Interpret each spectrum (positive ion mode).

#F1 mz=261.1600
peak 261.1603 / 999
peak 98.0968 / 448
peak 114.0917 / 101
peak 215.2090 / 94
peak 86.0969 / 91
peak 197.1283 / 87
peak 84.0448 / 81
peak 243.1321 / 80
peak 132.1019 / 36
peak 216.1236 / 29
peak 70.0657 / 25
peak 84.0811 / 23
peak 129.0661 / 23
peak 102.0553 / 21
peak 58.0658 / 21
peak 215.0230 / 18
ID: Ion C15H21N2O2+, likely [M+H]+ of C15H20N2O2; structure open. The spectrum may be mixed. RT 5.1 min. CE 40.
Chance of each structure for C15H20N2O2 [M+H]+: Baptifoline, O=c1cccc2n1CC1CC2CN2CCC(O)CC12 0.07; O=c1cccc2n1C(O)C1CC2CN2CCCCC12 0.04; other 0.89
Peaks: 261.1603 = C15H21N2O2+ (precursor); 197.1283 = C10H17N2O2+; 132.1019 = C6H14NO2+; 129.0661 = C5H9N2O2+; 114.0917 = C6H12NO+; 102.0553 = C4H8NO2+; 98.0968 = C6H12N+; 86.0969 = C5H12N+; 84.0811 = C5H10N+; 84.0448 = C4H6NO+; 70.0657 = C4H8N+; 58.0658 = C3H8N+

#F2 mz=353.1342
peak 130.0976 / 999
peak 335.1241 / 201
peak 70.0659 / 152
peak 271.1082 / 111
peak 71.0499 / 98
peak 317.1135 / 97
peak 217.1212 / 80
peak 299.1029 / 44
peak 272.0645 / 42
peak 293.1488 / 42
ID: Ion formula C16H21N2O7+; adduct and structure open. This ion alone may not settle the call. The spectrum may be mixed. RT 5.1 min. CE 40.

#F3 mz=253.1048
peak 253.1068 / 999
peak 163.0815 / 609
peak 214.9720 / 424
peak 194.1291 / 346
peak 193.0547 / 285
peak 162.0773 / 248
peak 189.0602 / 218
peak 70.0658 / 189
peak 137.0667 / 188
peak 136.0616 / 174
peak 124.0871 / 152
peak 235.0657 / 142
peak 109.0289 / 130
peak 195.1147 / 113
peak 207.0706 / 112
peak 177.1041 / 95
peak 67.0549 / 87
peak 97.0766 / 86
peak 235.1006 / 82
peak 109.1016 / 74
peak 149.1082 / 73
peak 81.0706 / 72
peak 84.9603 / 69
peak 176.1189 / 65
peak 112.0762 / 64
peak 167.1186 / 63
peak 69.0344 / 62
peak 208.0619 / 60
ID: By mass alone: 124.0871 C6H10N3+, 112.0762 C6H10NO+, 109.1016 C8H13+, 97.0766 C5H9N2+, 81.0706 C6H9+, 70.0658 C4H8N+, 69.0344 C4H5O+, 67.0549 C5H7+. Often a marker: 70.0658 (proline immonium); isomers are possible. No confident formula. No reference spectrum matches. The spectrum may be mixed. RT 5.1 min. CE 40.

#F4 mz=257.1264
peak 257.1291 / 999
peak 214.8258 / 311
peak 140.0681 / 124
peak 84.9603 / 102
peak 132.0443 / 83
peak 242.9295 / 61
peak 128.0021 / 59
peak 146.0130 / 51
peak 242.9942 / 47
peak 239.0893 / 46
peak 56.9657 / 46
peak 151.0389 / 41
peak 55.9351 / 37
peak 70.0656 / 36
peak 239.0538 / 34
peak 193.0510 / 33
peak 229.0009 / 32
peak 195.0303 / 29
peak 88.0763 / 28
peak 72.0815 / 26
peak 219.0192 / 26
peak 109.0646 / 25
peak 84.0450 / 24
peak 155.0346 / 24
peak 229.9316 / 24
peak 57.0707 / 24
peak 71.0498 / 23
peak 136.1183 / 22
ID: By mass alone: 88.0763 C4H10NO+, 84.0450 C4H6NO+, 72.0815 C4H10N+, 71.0498 C4H7O+, 70.0656 C4H8N+, 57.0707 C4H9+. No confident formula. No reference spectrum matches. The spectrum may be mixed. RT 5.1 min. CE 40.

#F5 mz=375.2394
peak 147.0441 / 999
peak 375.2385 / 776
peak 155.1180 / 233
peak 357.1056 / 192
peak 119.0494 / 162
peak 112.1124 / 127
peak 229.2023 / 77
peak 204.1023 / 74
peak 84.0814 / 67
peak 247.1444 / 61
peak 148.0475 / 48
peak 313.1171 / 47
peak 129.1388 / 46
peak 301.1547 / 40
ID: Formula candidates: C20H31N4O3+, score 0.91. The first would be C20H30N4O3 as [M+H]+. Under C20H31N4O3+: peaks explained: 301.1547 C17H21N2O3+, 247.1444 C14H19N2O2+, 229.2023 C11H25N4O+, 204.1023 C12H14NO2+, 155.1180 C8H15N2O+, 147.0441 C9H7O2+, 129.1388 C7H17N2+, 119.0494 C8H7O+, 112.1124 C7H14N+, 84.0814 C5H10N+. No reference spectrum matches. The spectrum may be mixed. RT 5.1 min. CE 40.

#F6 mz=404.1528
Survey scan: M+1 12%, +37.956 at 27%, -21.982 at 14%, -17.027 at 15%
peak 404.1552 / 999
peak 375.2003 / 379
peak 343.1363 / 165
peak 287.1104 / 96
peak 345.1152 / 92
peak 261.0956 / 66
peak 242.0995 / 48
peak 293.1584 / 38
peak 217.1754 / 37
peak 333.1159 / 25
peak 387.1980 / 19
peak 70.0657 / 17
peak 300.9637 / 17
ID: Ion formula C15H27NNaO10+; adduct and structure open. RT 5.1 min. CE 40.
Peaks: 404.1552 = C15H27NNaO10+ (precursor); 345.1152 = C13H22NaO9+; 343.1363 = C14H24NaO8+; 333.1159 = C12H22NaO9+; 287.1104 = C11H20NaO7+; 261.0956 = C9H18NaO7+; 242.0995 = C9H17NNaO5+; 70.0657 = C4H8N+

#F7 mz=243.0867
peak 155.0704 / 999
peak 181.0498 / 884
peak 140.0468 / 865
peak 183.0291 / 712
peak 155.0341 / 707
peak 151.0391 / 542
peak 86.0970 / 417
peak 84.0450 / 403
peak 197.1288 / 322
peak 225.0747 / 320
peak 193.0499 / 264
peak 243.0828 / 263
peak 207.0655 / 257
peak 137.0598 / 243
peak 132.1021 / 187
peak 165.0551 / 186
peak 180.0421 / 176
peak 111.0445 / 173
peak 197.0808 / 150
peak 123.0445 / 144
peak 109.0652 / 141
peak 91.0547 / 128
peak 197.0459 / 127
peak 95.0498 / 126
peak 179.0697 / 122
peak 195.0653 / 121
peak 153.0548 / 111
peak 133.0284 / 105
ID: By mass alone: 123.0445 C7H7O2+, 111.0445 C6H7O2+, 109.0652 C7H9O+, 95.0498 C6H7O+, 91.0547 C7H7+, 84.0450 C4H6NO+. Often a marker: 84.0450 (glutamate or glutamine fragment); isomers are possible. No confident formula. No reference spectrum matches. The spectrum may be mixed. RT 5.1 min. CE 40.

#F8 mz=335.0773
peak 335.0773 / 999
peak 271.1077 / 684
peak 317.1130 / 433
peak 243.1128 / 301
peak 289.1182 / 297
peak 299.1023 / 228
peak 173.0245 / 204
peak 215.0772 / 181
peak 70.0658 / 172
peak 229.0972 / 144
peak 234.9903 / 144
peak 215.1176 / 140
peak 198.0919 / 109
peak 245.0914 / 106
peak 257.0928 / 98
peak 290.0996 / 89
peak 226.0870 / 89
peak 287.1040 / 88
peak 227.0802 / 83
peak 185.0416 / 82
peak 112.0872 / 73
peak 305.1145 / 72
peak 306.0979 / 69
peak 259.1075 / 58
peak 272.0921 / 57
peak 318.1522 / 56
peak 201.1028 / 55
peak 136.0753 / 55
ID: Likely metal adduct ion. The spectrum may be mixed. RT 5.1 min. CE 40.

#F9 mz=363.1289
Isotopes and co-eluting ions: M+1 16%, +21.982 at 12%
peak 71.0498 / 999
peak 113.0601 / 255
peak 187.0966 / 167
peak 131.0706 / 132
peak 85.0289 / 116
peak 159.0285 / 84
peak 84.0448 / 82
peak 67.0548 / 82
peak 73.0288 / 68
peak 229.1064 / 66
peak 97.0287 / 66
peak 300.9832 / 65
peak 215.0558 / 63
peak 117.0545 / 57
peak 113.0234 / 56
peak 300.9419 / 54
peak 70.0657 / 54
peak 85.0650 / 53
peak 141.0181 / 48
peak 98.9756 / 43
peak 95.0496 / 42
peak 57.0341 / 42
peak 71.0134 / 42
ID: Ion formula probably C15H23O10+. RT 5.1 min. CE 40.
Peaks: 215.0558 = C9H11O6+; 187.0966 = C9H15O4+; 159.0285 = C6H7O5+; 141.0181 = C6H5O4+; 131.0706 = C6H11O3+; 117.0545 = C5H9O3+; 113.0601 = C6H9O2+; 113.0234 = C5H5O3+; 97.0287 = C5H5O2+; 95.0496 = C6H7O+; 85.0650 = C5H9O+; 85.0289 = C4H5O2+; 73.0288 = C3H5O2+; 71.0498 = C4H7O+; 71.0134 = C3H3O2+; 67.0548 = C5H7+; 57.0341 = C3H5O+

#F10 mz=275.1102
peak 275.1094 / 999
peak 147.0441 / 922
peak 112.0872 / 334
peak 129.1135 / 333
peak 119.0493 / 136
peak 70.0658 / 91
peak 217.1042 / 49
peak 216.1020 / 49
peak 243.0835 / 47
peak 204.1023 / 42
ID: By mass alone: 129.1135 C5H13N4+, 112.0872 C5H10N3+, 70.0658 C4H8N+. No confident formula. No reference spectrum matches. The spectrum may be mixed. RT 5.1 min. CE 40.

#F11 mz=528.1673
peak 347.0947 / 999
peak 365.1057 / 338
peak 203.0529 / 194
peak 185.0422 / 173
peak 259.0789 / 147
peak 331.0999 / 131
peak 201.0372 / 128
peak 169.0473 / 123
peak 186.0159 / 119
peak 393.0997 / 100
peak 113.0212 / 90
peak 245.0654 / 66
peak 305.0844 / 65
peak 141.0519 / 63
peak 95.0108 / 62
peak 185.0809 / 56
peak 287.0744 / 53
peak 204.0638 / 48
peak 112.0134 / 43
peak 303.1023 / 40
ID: Ion C21H31NNaO13+, likely [M+Na]+ of C21H31NO13; structure open. A better scan would help confirm this. The spectrum may be mixed. RT 5.1 min. CE 40.
Peaks: 393.0997 = C13H22NaO12+; 365.1057 = C12H22NaO11+; 347.0947 = C12H20NaO10+; 331.0999 = C12H20NaO9+; 305.0844 = C10H18NaO9+; 287.0744 = C10H16NaO8+; 259.0789 = C9H16NaO7+; 245.0654 = C10H13O7+; 204.0638 = C9H11NNaO3+; 203.0529 = C6H12NaO6+; 201.0372 = C6H10NaO6+; 186.0159 = C8H5NNaO3+; 185.0809 = C9H13O4+; 185.0422 = C6H10NaO5+; 169.0473 = C6H10NaO4+; 141.0519 = C5H10NaO3+; 113.0212 = C3H6NaO3+; 95.0108 = C3H4NaO2+

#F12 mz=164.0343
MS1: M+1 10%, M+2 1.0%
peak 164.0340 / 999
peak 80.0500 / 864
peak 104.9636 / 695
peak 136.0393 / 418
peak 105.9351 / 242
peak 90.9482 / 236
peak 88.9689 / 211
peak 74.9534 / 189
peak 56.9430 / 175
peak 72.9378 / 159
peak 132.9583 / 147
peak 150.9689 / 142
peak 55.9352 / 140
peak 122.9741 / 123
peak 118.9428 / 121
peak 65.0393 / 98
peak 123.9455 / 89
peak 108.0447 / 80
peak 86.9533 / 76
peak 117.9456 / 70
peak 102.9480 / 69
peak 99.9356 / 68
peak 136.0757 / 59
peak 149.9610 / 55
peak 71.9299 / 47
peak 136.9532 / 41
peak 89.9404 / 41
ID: Ion formula probably C8H6NO3+. Much of the strong signal is not assigned to this ion. RT 5.2 min. CE 40.

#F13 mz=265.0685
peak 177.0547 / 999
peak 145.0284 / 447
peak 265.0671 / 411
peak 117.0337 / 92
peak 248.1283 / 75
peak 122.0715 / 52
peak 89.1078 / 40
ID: Ion formula probably C11H14NaO6+. Possibly formed in the source. The spectrum may be mixed. RT 5.2 min. CE 40.
Peaks: 265.0671 = C11H14NaO6+ (precursor); 177.0547 = C10H9O3+; 145.0284 = C9H5O2+; 117.0337 = C8H5O+

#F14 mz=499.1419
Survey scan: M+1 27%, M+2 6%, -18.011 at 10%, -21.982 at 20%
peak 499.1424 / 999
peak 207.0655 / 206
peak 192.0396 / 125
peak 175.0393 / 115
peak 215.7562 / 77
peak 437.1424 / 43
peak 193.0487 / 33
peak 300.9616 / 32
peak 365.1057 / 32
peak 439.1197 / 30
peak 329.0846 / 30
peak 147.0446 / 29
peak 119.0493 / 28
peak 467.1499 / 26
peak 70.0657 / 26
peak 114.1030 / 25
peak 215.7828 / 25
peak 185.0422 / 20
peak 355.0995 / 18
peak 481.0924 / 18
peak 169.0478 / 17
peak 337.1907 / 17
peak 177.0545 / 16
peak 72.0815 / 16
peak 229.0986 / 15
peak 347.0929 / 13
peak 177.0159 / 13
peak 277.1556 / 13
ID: By mass alone: 114.1030 C5H12N3+, 72.0815 C4H10N+, 70.0657 C4H8N+. Formula candidates: C25H24N4NaO4S+, score 0.45. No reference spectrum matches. RT 5.2 min. CE 40.

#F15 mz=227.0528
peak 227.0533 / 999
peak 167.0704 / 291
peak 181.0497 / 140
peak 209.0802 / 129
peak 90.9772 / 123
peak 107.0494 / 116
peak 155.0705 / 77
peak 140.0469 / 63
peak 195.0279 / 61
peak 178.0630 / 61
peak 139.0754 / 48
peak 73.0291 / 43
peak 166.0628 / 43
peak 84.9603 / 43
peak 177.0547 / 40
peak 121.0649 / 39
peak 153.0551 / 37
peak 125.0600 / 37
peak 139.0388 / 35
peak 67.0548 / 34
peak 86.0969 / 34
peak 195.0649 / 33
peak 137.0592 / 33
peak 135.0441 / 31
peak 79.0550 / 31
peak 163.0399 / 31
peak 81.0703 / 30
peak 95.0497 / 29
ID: By mass alone: 155.0705 C8H11O3+, 125.0600 C7H9O2+, 95.0497 C6H7O+, 73.0291 C3H5O2+, 67.0548 C5H7+. No confident formula. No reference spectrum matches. The spectrum may be mixed. RT 5.2 min. CE 40.

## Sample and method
Sample origin: Triticum aestivum
Mass spectrometer: Thermo Q Exactive HF-X Orbitrap
Material: grain
Method: positive polarity, C18
Extract: 80% methanol
Strain: Zhengmai 7698
Run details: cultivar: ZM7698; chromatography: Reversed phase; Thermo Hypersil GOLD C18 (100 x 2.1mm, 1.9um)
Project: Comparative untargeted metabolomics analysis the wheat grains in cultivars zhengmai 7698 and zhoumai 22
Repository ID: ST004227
